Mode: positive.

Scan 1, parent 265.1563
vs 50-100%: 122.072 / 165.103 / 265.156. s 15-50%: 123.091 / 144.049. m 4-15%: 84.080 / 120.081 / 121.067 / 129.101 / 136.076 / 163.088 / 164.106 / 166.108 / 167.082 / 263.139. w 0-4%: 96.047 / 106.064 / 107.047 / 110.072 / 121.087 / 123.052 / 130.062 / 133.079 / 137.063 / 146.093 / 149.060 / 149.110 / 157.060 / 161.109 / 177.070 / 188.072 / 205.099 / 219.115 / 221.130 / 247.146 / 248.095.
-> Tentative composition C14H21N2O3+. Another ion of the same compound would help confirm this. Retention 0.8 min.
Peak assignments: 84.080 C5H10N+; 120.081 C8H10N+; 123.091 C7H11N2+; 129.101 C6H13N2O+; 136.076 C8H10NO+; 163.088 C9H11N2O+; 164.106 C10H14NO+; 165.103 C9H13N2O+; 167.082 C8H11N2O2+ loss of C6H10O; 265.156 C14H21N2O3+ precursor

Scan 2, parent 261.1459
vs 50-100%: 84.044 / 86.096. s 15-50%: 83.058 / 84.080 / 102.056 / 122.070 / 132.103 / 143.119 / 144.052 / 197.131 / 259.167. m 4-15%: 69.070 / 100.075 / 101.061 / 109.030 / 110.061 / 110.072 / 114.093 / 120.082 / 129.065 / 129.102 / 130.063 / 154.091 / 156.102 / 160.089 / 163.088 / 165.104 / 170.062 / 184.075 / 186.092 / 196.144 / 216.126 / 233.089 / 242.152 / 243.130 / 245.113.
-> Likely formula C11H20N2O5 ([M+H]+, ion C11H21N2O5+). Likely class: Carboxylic acids and derivatives. Retention 0.7 min.
Ranked candidates for C11H20N2O5 [M+H]+: 0.15 Glu-Leu, CC(C)CC(NC(=O)C(N)CCC(=O)O)C(=O)O; 0.09 gamma-Glu-Ile, CCC(C)C(NC(=O)CCC(N)C(=O)O)C(=O)O; 0.05 glutamylisoleucine, CCC(C)C(NC(=O)C(N)CCC(=O)O)C(=O)O; 0.05 2-[[(4S)-4-amino-4-carboxybutanoyl]amino]hexanoic acid, CCCCC(NC(=O)CCC(N)C(=O)O)C(=O)O; 0.66 none of these
Peak assignments: 69.070 C5H9+; 84.044 C4H6NO+; 84.080 C5H10N+; 86.096 C5H12N+; 100.075 C5H10NO+; 101.061 C5H9O2+; 102.056 C4H8NO2+; 109.030 C6H5O2+; 110.061 C6H8NO+; 114.093 C6H12NO+; 120.082 C8H10N+; 129.065 C5H9N2O2+; 129.102 C6H13N2O+; 132.103 C6H14NO2+; 143.119 C7H15N2O+; 156.102 C8H14NO2+; 163.088 C9H11N2O+ loss of C2H10O4; 165.104 C9H13N2O+ loss of C2H8O4; 197.131 C10H17N2O2+ loss of CH2O2 + H2O; 245.113 C10H17N2O5+ loss of CH4

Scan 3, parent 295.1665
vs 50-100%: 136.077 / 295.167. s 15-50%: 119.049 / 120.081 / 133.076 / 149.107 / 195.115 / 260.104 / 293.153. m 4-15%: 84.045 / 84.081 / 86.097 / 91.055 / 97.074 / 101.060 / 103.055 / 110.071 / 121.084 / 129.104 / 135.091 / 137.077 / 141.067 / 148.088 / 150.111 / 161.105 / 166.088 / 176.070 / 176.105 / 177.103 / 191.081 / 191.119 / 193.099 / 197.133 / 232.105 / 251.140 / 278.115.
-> [M+H]+ of C15H22N2O4; a weak lead is H-Tyr-Leu-OH, CC(C)CC(NC(=O)C(N)Cc1ccc(O)cc1)C(=O)O or something close to it. Retention 1.2 min.
Ranked candidates for C15H22N2O4 [M+H]+: 0.08 H-Tyr-Ile-OH, CCC(C)C(NC(=O)C(N)Cc1ccc(O)cc1)C(=O)O; 0.04 H-Tyr-Leu-OH, CC(C)CC(NC(=O)C(N)Cc1ccc(O)cc1)C(=O)O; 0.03 2-(6-aminohexanoylamino)-3-(4-hydroxyphenyl)propanoic acid, NCCCCCC(=O)NC(Cc1ccc(O)cc1)C(=O)O; 0.85 none of these
Peak assignments: 84.045 C4H6NO+; 84.081 C5H10N+; 86.097 C5H12N+; 91.055 C7H7+; 101.060 C5H9O2+; 103.055 C8H7+; 119.049 C8H7O+; 120.081 C8H10N+; 129.104 C6H13N2O+; 133.076 C8H9N2+; 135.091 C8H11N2+; 136.077 C8H10NO+; 141.067 C6H9N2O2+; 149.107 C9H13N2+; 166.088 C9H12NO2+; 176.070 C10H10NO2+; 177.103 C10H13N2O+; 191.081 C10H11N2O2+; 191.119 C11H15N2O+; 193.099 C10H13N2O2+; 195.115 C10H15N2O2+; 251.140 C13H19N2O3+ loss of C2H4O; 295.167 C15H23N2O4+ precursor

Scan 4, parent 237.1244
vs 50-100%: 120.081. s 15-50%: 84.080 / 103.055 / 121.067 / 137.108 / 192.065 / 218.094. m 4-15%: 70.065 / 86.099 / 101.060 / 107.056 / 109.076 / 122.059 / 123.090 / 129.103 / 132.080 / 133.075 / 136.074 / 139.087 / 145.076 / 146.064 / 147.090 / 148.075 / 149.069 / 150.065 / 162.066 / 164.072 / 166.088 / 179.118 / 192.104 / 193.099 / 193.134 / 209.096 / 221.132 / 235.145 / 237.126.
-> Tentative composition C12H17N2O3+. Retention 0.7 min.
Peak assignments: 70.065 C4H8N+; 84.080 C5H10N+; 101.060 C5H9O2+; 103.055 C8H7+; 109.076 C6H9N2+; 120.081 C8H10N+; 122.059 C7H8NO+; 123.090 C7H11N2+; 129.103 C6H13N2O+; 132.080 C9H10N+; 133.075 C8H9N2+; 137.108 C8H13N2+; 139.087 C7H11N2O+ loss of C5H6O2; 145.076 C9H9N2+ loss of C3H8O3; 148.075 C9H10NO+ loss of C3H7NO2; 164.072 C9H10NO2+ loss of C3H7NO; 166.088 C9H12NO2+ loss of C3H5NO; 179.118 C10H15N2O+ loss of C2H2O2; 192.065 C10H10NO3+ loss of C2H7N; 192.104 C11H14NO2+ loss of CH3NO; 193.099 C10H13N2O2+ loss of C2H4O; 193.134 C11H17N2O+ loss of CO2; 237.126 C12H17N2O3+ precursor

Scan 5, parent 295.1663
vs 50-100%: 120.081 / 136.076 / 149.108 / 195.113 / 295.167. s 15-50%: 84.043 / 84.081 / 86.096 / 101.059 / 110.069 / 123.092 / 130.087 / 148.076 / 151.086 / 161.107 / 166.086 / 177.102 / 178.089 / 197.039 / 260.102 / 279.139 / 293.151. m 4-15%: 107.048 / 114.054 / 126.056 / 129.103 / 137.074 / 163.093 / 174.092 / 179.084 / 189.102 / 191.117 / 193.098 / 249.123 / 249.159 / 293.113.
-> Tentative composition C15H23N2O4+. Retention 0.7 min.
Peak assignments: 84.043 C4H6NO+; 84.081 C5H10N+; 86.096 C5H12N+; 101.059 C5H9O2+; 107.048 C7H7O+; 114.054 C5H8NO2+; 120.081 C8H10N+; 123.092 C7H11N2+; 126.056 C6H8NO2+; 129.103 C6H13N2O+; 130.087 C6H12NO2+; 136.076 C8H10NO+; 148.076 C9H10NO+; 149.108 C9H13N2+; 151.086 C8H11N2O+; 161.107 C10H13N2+; 166.086 C9H12NO2+; 174.092 C11H12NO+; 177.102 C10H13N2O+; 179.084 C14H11+; 189.102 C11H13N2O+; 191.117 C11H15N2O+; 193.098 C10H13N2O2+; 195.113 C10H15N2O2+; 249.123 C13H17N2O3+ loss of C2H6O; 249.159 C14H21N2O2+ loss of CH2O2; 295.167 C15H23N2O4+ precursor

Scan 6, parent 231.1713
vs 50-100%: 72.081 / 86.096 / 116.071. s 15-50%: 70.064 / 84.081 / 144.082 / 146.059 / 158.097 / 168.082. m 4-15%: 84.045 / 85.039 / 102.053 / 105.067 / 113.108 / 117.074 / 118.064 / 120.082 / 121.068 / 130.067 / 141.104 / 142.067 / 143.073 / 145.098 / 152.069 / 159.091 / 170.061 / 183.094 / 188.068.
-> Likely formula C11H22N2O3 ([M+H]+, ion C11H23N2O3+). Likely class: Carboxylic acids and derivatives. Retention 1.3 min.
Peak assignments: 70.064 C4H8N+; 72.081 C4H10N+; 84.045 C4H6NO+; 84.081 C5H10N+; 85.039 C3H5N2O+; 86.096 C5H12N+; 105.067 C3H9N2O2+; 113.108 C6H13N2+; 116.071 C5H10NO2+; 118.064 C8H8N+; 120.082 C8H10N+; 141.104 C7H13N2O+ loss of C4H10O2; 145.098 C6H13N2O2+ loss of C5H10O

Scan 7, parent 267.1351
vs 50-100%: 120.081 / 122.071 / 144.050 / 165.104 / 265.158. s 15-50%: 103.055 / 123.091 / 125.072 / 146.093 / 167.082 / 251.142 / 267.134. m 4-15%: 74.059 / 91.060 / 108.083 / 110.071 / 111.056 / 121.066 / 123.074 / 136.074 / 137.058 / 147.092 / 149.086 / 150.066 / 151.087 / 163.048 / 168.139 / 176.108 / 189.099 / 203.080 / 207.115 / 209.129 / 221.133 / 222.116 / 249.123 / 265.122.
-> Tentative composition C13H19N2O4+. Retention 1.0 min.
Ranked candidates for C13H18N2O4 [M+H]+: 0.18 H-Thr-Phe-OH, CC(O)C(N)C(=O)NC(Cc1ccccc1)C(=O)O; 0.82 none of these
Peak assignments: 74.059 C3H8NO+; 103.055 C8H7+; 111.056 C5H7N2O+; 120.081 C8H10N+; 121.066 C8H9O+; 123.091 C7H11N2+; 125.072 C6H9N2O+; 147.092 C9H11N2+; 151.087 C8H11N2O+; 165.104 C9H13N2O+; 167.082 C8H11N2O2+; 168.139 C10H18NO+ loss of C3HNO3; 176.108 C11H14NO+ loss of C2H5NO3; 203.080 C11H11N2O2+ loss of C2H8O2; 207.115 C11H15N2O2+ loss of C2H4O2; 209.129 C11H17N2O2+ loss of C2H2O2; 249.123 C13H17N2O3+ loss of H2O; 267.134 C13H19N2O4+ precursor

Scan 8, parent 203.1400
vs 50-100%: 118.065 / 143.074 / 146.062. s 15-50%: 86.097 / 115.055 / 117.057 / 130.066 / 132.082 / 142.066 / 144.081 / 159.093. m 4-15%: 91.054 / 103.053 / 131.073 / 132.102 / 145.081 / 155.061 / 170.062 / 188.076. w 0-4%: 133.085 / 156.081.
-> [M+H]+ of C9H18N2O3; a weak lead is Ala-Leu, CC(C)CC(NC(=O)C(C)N)C(=O)O or something close to it. Much of the strong signal is not assigned to this ion. Retention 1.2 min.

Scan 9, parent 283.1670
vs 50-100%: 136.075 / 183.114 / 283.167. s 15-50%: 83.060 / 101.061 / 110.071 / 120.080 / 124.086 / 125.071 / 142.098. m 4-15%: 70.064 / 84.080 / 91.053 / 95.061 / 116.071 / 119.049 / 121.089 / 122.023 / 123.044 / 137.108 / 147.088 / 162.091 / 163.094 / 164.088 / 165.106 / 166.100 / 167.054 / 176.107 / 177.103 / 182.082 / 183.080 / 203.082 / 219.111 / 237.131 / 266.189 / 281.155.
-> Tentative composition C14H23N2O4+. This scan alone may not settle the call. Retention 0.8 min.
Peak assignments: 70.064 C4H8N+; 83.060 C4H7N2+; 84.080 C5H10N+; 91.053 C7H7+; 95.061 C5H7N2+; 101.061 C5H9O2+; 116.071 C5H10NO2+; 119.049 C8H7O+; 120.080 C8H10N+; 122.023 C6H4NO2+; 123.044 C7H7O2+; 125.071 C6H9N2O+; 136.075 C8H10NO+; 137.108 C8H13N2+; 162.091 C10H12NO+; 176.107 C11H14NO+; 177.103 C10H13N2O+; 182.082 C9H12NO3+; 183.080 C13H11O+; 183.114 C9H15N2O2+; 203.082 C11H11N2O2+ loss of C3H12O2; 219.111 C12H15N2O2+ loss of C2H8O2; 283.167 C14H23N2O4+ precursor

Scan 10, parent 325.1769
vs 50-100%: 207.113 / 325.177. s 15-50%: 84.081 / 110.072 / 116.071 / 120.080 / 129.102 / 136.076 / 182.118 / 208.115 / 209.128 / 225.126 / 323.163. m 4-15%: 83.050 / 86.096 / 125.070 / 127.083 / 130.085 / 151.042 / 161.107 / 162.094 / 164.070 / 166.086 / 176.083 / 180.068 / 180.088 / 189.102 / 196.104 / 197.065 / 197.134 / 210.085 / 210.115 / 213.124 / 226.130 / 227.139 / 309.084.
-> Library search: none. Ranked ion formulas (unconfirmed): C16H25N2O5+, score 0.28. By mass alone: 116.071 C5H10NO2+, 86.096 C5H12N+, 84.081 C5H10N+. Possible markers: 86.096 (leucine or isoleucine immonium), 84.081 (lysine or pipecolate immonium). Retention 0.8 min.

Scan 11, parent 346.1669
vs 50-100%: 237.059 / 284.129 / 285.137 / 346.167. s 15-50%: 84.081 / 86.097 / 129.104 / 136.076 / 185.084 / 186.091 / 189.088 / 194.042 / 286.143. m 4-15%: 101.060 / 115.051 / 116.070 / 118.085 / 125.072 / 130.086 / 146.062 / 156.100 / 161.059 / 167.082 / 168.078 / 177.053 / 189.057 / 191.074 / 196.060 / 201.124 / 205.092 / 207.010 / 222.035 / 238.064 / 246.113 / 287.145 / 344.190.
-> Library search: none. Ranked ion formulas (unconfirmed): C20H20N5O+, score 0.15. Mass differences fit C2H4O2 to 286.143. By mass alone: 129.104 C6H13N2O+, 116.070 C5H10NO2+, 86.097 C5H12N+, 84.081 C5H10N+. Possible markers: 86.097 (leucine or isoleucine immonium), 84.081 (lysine or pipecolate immonium). Retention 1.1 min.

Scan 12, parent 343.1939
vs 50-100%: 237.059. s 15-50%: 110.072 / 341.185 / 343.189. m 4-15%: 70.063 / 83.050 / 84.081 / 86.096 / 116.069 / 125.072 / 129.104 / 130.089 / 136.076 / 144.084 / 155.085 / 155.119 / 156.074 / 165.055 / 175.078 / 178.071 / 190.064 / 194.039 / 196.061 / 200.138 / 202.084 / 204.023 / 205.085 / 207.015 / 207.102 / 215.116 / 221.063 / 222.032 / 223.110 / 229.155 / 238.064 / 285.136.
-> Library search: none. Formula: undetermined. By mass alone: 116.069 C5H10NO2+, 86.096 C5H12N+, 84.081 C5H10N+. Retention 1.2 min.

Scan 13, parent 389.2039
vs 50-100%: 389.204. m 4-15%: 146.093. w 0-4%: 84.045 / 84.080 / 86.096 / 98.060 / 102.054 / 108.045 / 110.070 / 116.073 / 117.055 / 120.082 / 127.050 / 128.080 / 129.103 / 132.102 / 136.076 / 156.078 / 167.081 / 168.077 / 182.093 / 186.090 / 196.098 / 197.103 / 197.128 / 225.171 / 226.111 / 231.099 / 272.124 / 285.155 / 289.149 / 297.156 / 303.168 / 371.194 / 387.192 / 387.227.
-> Likely formula C16H28N4O7 ([M+H]+, ion C16H29N4O7+). This scan alone may not settle the call. Retention 1.1 min.
Peak assignments: 84.045 C4H6NO+; 84.080 C5H10N+; 86.096 C5H12N+; 98.060 C5H8NO+; 108.045 C6H6NO+; 110.070 C5H8N3+; 117.055 C5H9O3+; 120.082 C8H10N+; 127.050 C5H7N2O2+; 129.103 C6H13N2O+; 132.102 C6H14NO2+; 136.076 C8H10NO+; 146.093 C5H12N3O2+; 167.081 C8H11N2O2+; 168.077 C7H10N3O2+; 182.093 C8H12N3O2+; 196.098 C10H14NO3+; 197.128 C10H17N2O2+; 225.171 C11H21N4O+; 231.099 C9H15N2O5+; 272.124 C11H18N3O5+; 285.155 C12H21N4O4+; 289.149 C11H21N4O5+; 297.156 C13H21N4O4+ loss of C3H8O3; 303.168 C12H23N4O5+ loss of C4H6O2; 371.194 C16H27N4O6+ loss of H2O; 389.204 C16H29N4O7+ precursor

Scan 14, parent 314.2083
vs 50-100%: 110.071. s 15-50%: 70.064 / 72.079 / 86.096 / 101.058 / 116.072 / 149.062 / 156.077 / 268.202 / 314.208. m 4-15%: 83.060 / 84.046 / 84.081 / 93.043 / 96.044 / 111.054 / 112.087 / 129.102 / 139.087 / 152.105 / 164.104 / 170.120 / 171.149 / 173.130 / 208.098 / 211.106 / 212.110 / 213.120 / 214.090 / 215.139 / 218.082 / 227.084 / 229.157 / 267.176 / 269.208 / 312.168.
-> Tentative composition C15H28N3O4+. This scan alone may not settle the call. Retention 1.1 min.
Peak assignments: 70.064 C4H8N+; 72.079 C4H10N+; 83.060 C4H7N2+; 84.046 C4H6NO+; 84.081 C5H10N+; 86.096 C5H12N+; 96.044 C5H6NO+; 110.071 C5H8N3+; 111.054 C5H7N2O+; 112.087 C5H10N3+; 116.072 C5H10NO2+; 129.102 C6H13N2O+; 139.087 C7H11N2O+; 156.077 C6H10N3O2+; 164.104 C5H14N3O3+; 170.120 C9H16NO2+; 171.149 C9H19N2O+; 173.130 C8H17N2O2+; 211.106 C10H15N2O3+; 215.139 C10H19N2O3+ loss of C5H9NO; 229.157 C11H21N2O3+ loss of C4H7NO; 268.202 C14H26N3O2+ loss of CH2O2; 314.208 C15H28N3O4+ precursor

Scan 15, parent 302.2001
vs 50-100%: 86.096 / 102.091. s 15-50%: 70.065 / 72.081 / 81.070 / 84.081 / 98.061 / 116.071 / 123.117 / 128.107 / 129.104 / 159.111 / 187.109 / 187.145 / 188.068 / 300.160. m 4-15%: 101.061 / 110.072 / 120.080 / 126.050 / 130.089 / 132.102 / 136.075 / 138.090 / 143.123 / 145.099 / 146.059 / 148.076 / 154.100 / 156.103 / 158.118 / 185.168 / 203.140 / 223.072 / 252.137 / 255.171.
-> Tentative composition C15H28NO5+. This scan alone may not settle the call. Retention 0.8 min.
Ranked candidates for C15H27NO5 [M+H]+: 0.09 CCON1C(C)(C)CC(OC(=O)CCC(=O)O)CC1(C)C; 0.03 CC1(C)CC(OC(=O)CCC(=O)O)CC(C)(C)N1CCO; 0.88 none of these
Peak assignments: 70.065 C4H8N+; 72.081 C4H10N+; 81.070 C6H9+; 84.081 C5H10N+; 86.096 C5H12N+; 98.061 C5H8NO+; 101.061 C5H9O2+; 102.091 C5H12NO+; 116.071 C5H10NO2+; 120.080 C8H10N+; 123.117 C9H15+; 128.107 C7H14NO+; 132.102 C6H14NO2+; 136.075 C8H10NO+; 138.090 C8H12NO+; 146.059 C9H8NO+; 148.076 C9H10NO+; 156.103 C8H14NO2+; 158.118 C8H16NO2+

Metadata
Organism: Homo sapiens
MS platform: maXis
Study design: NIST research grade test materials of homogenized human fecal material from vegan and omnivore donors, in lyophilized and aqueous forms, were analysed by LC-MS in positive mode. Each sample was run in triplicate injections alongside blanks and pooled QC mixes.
Material: homogenized human fecal material
Method: positive polarity, maXis Q-TOF
Study: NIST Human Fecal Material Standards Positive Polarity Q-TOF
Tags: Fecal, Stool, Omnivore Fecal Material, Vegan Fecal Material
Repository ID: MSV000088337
